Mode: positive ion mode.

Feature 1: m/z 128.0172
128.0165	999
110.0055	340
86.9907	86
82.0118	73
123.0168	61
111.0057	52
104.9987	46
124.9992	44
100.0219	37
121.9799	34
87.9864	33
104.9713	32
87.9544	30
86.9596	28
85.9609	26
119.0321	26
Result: C5H6NOS+; most likely C5H5NOS as [M+H]+. No structure assigned. A better scan would help confirm this. Confidence 0.74. Eluted at 0.2 min.
Assigned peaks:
- 86.9907 C3H3OS+ (C2H3N lost)
- 87.9864 C2H2NOS+ (C3H4 lost)
- 100.0219 C4H6NS+ (CO lost)
- 110.0055 C5H4NS+ (H2O lost)
- 128.0165 C5H6NOS+ (precursor)
Possible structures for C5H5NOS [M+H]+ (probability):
- 0.29 Pyrithione, On1ccccc1=S
- 0.05 5-sulfanyl-1H-pyridin-2-one, O=c1ccc(S)c[nH]1
- 0.66 not listed

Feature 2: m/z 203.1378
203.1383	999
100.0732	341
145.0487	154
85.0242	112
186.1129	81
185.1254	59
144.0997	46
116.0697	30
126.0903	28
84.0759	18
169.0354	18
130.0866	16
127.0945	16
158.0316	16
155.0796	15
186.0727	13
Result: C9H19N2O3+; most likely C9H18N2O3 as [M+H]+. No structure assigned. Eluted at 0.3 min.

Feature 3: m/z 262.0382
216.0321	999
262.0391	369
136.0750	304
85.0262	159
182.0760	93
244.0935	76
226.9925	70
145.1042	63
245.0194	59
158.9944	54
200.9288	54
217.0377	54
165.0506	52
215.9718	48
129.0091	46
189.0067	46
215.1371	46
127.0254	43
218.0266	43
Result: Likely tyrosine O-sulfate, NC(Cc1ccc(OS(=O)(=O)O)cc1)C(=O)O (C9H11NO6S, [M+H]+). Likely class: Carboxylic acids and derivatives. Confidence 0.70. Eluted at 0.4 min.
Assigned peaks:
- 136.0750 C8H10NO+ tyrosine immonium
- 158.9944 C2H7O6S+
- 216.0321 C8H10NO4S+ (CH2O2 lost)
- 262.0391 C9H12NO6S+ (precursor)
Possible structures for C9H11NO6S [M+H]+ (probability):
- 0.70 tyrosine O-sulfate, NC(Cc1ccc(OS(=O)(=O)O)cc1)C(=O)O
- 0.30 not listed

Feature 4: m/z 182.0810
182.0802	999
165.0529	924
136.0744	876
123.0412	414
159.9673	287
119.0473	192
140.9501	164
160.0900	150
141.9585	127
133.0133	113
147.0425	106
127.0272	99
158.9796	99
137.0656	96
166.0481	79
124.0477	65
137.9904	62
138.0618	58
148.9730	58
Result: Best structure, with high confidence: Tyrosine, NC(Cc1ccc(O)cc1)C(=O)O (C9H11NO3, [M+H]+). Likely class: Carboxylic acids and derivatives. A better scan would help confirm this. Confidence 0.91. Eluted at 0.4 min.
Assigned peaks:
- 119.0473 C8H7O+ (CH5NO2 lost)
- 136.0744 C8H10NO+ tyrosine immonium
- 147.0425 C9H7O2+ (H2O + NH3 lost)
- 165.0529 C9H9O3+ (NH3 lost)
- 166.0481 C8H8NO3+ (CH4 lost)
- 182.0802 C9H12NO3+ (precursor)
Possible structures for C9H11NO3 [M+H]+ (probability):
- 0.91 Tyrosine, NC(Cc1ccc(O)cc1)C(=O)O
- 0.09 not listed

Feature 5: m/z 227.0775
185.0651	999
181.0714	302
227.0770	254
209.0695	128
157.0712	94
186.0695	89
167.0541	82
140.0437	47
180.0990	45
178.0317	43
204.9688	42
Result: Likely 5-Acetylamino-6-formylamino-3-methyluracil, CC(=O)Nc1c(NC=O)[nH]c(=O)n(C)c1=O (C8H10N4O4, [M+H]+). Likely class: Organonitrogen compounds. Confidence 0.78. Eluted at 0.4 min.
Assigned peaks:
- 140.0437 C5H6N3O2+ (C3H5NO2 lost)
- 157.0712 C5H9N4O2+ (C3H2O2 lost)
- 167.0541 C6H7N4O2+ (C2H4O2 lost)
- 181.0714 C7H9N4O2+ (CH2O2 lost)
- 185.0651 C6H9N4O3+ (C2H2O lost)
- 227.0770 C8H11N4O4+ (precursor)
Possible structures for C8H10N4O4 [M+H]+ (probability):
- 0.78 5-Acetylamino-6-formylamino-3-methyluracil, CC(=O)Nc1c(NC=O)[nH]c(=O)n(C)c1=O
- 0.22 not listed

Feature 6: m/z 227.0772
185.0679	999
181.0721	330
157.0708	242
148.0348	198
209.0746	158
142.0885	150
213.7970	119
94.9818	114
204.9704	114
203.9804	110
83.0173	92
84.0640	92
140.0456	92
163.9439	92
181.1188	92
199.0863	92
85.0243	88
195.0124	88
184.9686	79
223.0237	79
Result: Best ion formula, uncertain: C8H11N4O4+. Eluted at 0.4 min.

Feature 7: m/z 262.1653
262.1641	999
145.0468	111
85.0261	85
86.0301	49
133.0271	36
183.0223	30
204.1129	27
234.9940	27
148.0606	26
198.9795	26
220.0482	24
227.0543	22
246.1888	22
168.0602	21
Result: Best ion formula, uncertain: C12H24NO5+. A better scan would help confirm this. Eluted at 0.5 min.

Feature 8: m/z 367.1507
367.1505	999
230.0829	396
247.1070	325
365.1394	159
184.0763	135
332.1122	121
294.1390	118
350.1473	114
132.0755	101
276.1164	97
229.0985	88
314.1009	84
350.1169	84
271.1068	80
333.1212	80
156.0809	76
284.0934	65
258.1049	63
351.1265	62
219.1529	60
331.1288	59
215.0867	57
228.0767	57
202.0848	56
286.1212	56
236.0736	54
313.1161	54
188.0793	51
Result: Mass differences fit H2O + NH3 to 332.1122, 2 H2O to 331.1288, 3 H2O to 313.1161. Formula: undetermined. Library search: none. Eluted at 0.6 min.

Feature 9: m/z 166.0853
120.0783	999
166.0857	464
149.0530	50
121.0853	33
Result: Best ion formula, uncertain: C9H12NO2+. A better scan would help confirm this. Eluted at 0.6 min.

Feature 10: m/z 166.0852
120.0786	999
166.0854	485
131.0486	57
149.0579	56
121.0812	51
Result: Composition C9H12NO2+; not identified further. Confidence 0.92. Eluted at 0.6 min.
Assigned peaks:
- 120.0786 C8H10N+ (CH2O2 lost)
- 131.0486 C9H7O+ (H2O + NH3 lost)
- 149.0579 C9H9O2+ (NH3 lost)
- 166.0854 C9H12NO2+ (precursor)
Possible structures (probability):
- 0.30 Cinnamic acid, O=C(O)C=Cc1ccccc1 as [M+NH4]+
- 0.08 Phenylalanine, NC(Cc1ccccc1)C(=O)O as [M+H]+
- 0.62 not listed

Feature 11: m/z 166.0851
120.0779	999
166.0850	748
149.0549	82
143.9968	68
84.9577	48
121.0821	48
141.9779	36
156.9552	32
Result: Best ion formula, uncertain: C9H12NO2+. A better scan would help confirm this. Eluted at 0.7 min.

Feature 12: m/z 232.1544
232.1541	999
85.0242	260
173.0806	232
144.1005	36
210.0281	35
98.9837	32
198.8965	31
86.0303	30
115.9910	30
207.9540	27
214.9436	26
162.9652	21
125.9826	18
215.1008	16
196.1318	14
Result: Composition C11H22NO4+; not identified further. Eluted at 0.9 min.

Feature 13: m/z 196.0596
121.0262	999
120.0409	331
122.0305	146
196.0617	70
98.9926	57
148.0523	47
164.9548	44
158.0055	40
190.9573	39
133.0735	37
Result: Composition C9H10NO4+; not identified further. A better scan would help confirm this. Confidence 0.98. Eluted at 1.0 min.
Assigned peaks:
- 121.0262 C7H5O2+ (C2H5NO2 lost)
- 196.0617 C9H10NO4+ (precursor)

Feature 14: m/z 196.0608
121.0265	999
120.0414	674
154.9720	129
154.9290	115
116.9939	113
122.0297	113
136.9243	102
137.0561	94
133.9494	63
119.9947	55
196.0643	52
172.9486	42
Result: Composition C9H10NO4+; not identified further. A better scan would help confirm this. Eluted at 1.0 min.

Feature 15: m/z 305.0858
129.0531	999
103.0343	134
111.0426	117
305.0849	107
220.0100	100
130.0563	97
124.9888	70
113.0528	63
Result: C12H17O9+; most likely C12H16O9 as [M+H]+. No structure assigned. Likely class: Organooxygen compounds. A better scan would help confirm this. Confidence 0.87. Eluted at 1.1 min.
Assigned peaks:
- 111.0426 C6H7O2+
- 129.0531 C6H9O3+
- 305.0849 C12H17O9+ (precursor)
Possible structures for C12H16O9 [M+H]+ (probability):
- 0.14 CC1=C(OC2OC(C(=O)O)C(O)C(O)C2O)C(=O)C(C)O1 (in silico)
- 0.86 not listed

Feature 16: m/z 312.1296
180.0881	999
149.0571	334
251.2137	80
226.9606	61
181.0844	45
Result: Tentatively N2,N2-Dimethylguanosine, CN(C)c1nc2c(ncn2C2OC(CO)C(O)C2O)c(=O)[nH]1 or a related isomer (C12H17N5O5, [M+H]+). Confidence 0.55. Eluted at 1.2 min.
Assigned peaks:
- 180.0881 C7H10N5O+
Possible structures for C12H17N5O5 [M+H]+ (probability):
- 0.48 N2,N2-Dimethylguanosine, CN(C)c1nc2c(ncn2C2OC(CO)C(O)C2O)c(=O)[nH]1
- 0.52 not listed

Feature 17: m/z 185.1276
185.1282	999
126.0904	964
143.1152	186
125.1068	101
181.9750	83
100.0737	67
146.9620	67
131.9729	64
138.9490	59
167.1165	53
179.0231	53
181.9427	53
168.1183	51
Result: Composition C9H17N2O2+; not identified further. A better scan would help confirm this. Confidence 0.97. Eluted at 1.2 min.
Assigned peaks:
- 100.0737 C5H10NO+ (C4H7NO lost)
- 125.1068 C7H13N2+ (C2H4O2 lost)
- 126.0904 C7H12NO+ (C2H5NO lost)
- 167.1165 C9H15N2O+ (H2O lost)
- 185.1282 C9H17N2O2+ (precursor)
Possible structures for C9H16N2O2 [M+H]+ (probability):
- 0.41 N-[3-(2-oxopyrrolidin-1-yl)propyl]acetamide, CC(=O)NCCCN1CCCC1=O
- 0.59 not listed

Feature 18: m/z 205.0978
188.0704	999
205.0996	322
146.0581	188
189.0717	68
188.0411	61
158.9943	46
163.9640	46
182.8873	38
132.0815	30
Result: Likely Tryptophan, NC(Cc1c[nH]c2ccccc12)C(=O)O (C11H12N2O2, [M+H]+). Likely class: Indoles and derivatives. Confidence 0.81. Eluted at 1.3 min.
Assigned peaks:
- 146.0581 C9H8NO+ (C2H5NO lost)
- 188.0704 C11H10NO2+ (NH3 lost)
Possible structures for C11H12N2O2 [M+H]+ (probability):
- 0.81 Tryptophan, NC(Cc1c[nH]c2ccccc12)C(=O)O
- 0.19 not listed

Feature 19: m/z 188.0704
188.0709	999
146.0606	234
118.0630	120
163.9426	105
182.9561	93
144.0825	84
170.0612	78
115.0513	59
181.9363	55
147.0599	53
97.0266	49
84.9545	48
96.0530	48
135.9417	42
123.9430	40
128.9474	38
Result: Composition C11H10NO2+; not identified further. Eluted at 1.3 min.

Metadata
Sample origin: Homo sapiens
Mass spectrometer: maXis
Material: urine
Clinical group: healthy
Data set: DrugMetabolism
Tags: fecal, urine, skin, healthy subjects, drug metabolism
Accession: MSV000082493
